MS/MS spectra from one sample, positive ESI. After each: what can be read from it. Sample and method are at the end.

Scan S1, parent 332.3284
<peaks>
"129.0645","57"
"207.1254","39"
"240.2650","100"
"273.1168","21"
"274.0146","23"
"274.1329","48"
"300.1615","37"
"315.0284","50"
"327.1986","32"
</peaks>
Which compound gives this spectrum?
Best ion formula, uncertain: C23H42N+. tR 6.4 min.

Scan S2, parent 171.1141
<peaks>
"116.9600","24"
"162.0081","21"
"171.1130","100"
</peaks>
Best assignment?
Best ion formula, uncertain: C8H15N2O2+. This scan alone may not settle the call. tR 5.3 min.

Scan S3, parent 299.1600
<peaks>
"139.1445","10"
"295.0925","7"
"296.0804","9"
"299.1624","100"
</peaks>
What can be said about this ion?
Best ion formula, uncertain: C17H24NaO3+. This ion alone may not settle the call. tR 6.1 min.

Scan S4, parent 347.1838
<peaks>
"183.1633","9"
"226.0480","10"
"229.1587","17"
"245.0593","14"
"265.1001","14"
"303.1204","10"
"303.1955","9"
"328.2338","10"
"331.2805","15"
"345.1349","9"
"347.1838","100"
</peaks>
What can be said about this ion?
The ion is C18H28NaO5+. This ion alone may not settle the call. tR 5.7 min.

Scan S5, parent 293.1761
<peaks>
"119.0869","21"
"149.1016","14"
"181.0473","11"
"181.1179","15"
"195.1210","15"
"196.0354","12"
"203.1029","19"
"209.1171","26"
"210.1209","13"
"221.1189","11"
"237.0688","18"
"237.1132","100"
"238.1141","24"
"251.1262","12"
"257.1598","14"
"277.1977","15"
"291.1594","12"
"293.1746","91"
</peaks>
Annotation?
Best ion formula, uncertain: C17H25O4+. This scan alone may not settle the call. tR 6.1 min.

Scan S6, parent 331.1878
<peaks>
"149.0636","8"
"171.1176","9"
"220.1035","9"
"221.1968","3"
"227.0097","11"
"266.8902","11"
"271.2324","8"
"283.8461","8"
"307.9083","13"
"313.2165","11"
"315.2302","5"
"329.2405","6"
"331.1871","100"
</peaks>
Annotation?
The ion is C18H28NaO4+. This ion alone may not settle the call. tR 5.9 min.

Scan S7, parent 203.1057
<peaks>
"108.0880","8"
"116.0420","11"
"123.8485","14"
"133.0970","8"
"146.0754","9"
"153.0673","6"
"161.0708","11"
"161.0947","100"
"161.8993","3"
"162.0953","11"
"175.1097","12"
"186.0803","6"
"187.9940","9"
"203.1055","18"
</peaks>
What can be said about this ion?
Tentatively CC(=O)c1ccc2c(c1)C=CC(C)(C)O2 or a related isomer (C13H14O2, [M+H]+). This scan alone may not settle the call. tR 6.1 min.
Peaks: 161.0947 C11H13O+ (loss of C2H2O) | 175.1097 C12H15O+ (loss of CO) | 203.1055 C13H15O2+ (precursor)
Possible structures for C13H14O2 [M+H]+ (probability): 40% CC(=O)c1ccc2c(c1)C=CC(C)(C)O2 | 8% octadecanoyl-[ACP], C=C(C)C1Cc2cc(C(C)=O)ccc2O1 | 52% none of these

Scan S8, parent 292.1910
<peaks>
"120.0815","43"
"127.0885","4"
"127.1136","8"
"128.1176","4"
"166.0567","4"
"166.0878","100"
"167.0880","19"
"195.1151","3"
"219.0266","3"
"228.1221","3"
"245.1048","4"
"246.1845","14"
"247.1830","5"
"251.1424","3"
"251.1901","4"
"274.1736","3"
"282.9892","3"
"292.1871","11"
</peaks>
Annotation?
C17H26NO3+; most likely C17H25NO3 as [M+H]+. No structure assigned. Likely class: Carboxylic acids and derivatives. This scan alone may not settle the call. tR 5.1 min.
Peaks: 120.0815 C8H10N+ (loss of C9H16O3) | 166.0878 C9H12NO2+ (loss of C8H14O) | 246.1845 C16H24NO+ (loss of CH2O2) | 292.1871 C17H26NO3+ (precursor)
Possible structures for C17H25NO3 [M+H]+ (probability): 17% Phe-C8:0, CCCCCCCC(=O)NC(Cc1ccccc1)C(=O)O | 83% none of these

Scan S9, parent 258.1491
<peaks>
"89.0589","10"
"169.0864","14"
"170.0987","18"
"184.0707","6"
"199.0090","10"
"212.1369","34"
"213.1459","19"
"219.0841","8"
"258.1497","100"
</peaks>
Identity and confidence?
Best ion formula, uncertain: C16H20NO2+. This scan alone may not settle the call. tR 5.4 min.

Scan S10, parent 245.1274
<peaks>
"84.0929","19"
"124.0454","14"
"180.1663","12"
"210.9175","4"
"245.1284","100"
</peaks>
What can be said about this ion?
Best ion formula, uncertain: C14H17N2O2+. tR 5.4 min.

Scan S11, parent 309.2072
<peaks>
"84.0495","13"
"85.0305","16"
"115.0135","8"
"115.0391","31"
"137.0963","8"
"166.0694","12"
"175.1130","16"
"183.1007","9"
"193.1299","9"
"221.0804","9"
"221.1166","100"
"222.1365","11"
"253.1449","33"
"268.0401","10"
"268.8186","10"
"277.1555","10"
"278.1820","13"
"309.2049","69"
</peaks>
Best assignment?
Best ion formula, uncertain: C18H29O4+. This scan alone may not settle the call. tR 5.9 min.
Peaks: 115.0391 C5H7O3+ (loss of C13H22O) | 137.0963 C9H13O+ (loss of C9H16O3) | 175.1130 C12H15O+ (loss of C6H14O3) | 183.1007 C10H15O3+ (loss of C8H14O) | 221.1166 C13H17O3+ (loss of C5H12O) | 253.1449 C14H21O4+ (loss of C4H8) | 309.2049 C18H29O4+ (precursor)

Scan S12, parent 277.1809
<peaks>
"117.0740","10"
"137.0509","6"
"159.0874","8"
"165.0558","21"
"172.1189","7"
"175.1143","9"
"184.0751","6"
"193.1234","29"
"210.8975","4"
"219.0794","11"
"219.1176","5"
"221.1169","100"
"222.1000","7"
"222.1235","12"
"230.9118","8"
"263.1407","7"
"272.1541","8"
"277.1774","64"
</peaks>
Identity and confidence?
Best ion formula, uncertain: C17H25O3+. This scan alone may not settle the call. tR 5.7 min.
Peaks: 165.0558 C9H9O3+ (loss of C8H16) | 193.1234 C12H17O2+ (loss of C5H8O) | 221.1169 C13H17O3+ (loss of C4H8) | 277.1774 C17H25O3+ (precursor)

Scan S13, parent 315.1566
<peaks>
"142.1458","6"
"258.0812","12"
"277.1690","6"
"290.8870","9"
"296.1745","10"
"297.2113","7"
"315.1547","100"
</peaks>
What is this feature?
Best ion formula, uncertain: C17H24NaO4+. This ion alone may not settle the call. tR 6.1 min.

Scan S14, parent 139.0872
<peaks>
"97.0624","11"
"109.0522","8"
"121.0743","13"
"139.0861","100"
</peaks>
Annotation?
C7H11N2O+; most likely C7H10N2O as [M+H]+. No structure assigned. tR 6.4 min.
Peaks: 121.0743 C7H9N2+ (loss of H2O) | 139.0861 C7H11N2O+ (precursor)
Possible structures for C7H10N2O [M+H]+ (probability): 23% 5,6-diaminobicyclo[2.2.1]hepta-2,4-dien-1-ol, NC1=C2C=CC(O)(C2)C1N | 6% (5-cyclopropyl-1H-imidazol-2-yl)methanol, OCc1ncc(C2CC2)[nH]1 | 71% none of these

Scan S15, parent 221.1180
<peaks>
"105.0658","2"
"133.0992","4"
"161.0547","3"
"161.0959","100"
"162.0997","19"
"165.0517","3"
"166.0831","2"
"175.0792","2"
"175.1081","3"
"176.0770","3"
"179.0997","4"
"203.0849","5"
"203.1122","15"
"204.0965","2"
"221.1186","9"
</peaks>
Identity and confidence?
The ion is C13H17O3+. This scan alone may not settle the call. tR 6.1 min.
Peaks: 161.0959 C11H13O+ (loss of C2H4O2) | 221.1186 C13H17O3+ (precursor)

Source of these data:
Organism: Staphylococcus saprophyticus
MS platform: maXis
Preparation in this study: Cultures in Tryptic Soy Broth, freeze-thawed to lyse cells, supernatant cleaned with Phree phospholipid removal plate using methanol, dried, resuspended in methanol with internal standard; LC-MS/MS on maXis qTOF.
This injection: material: bacterial culture supernatant extract; setting: healthy human skin isolate; medium: Tryptic Soy Broth; extract: methanol
Title: Staphylococcus healthy skin isolates
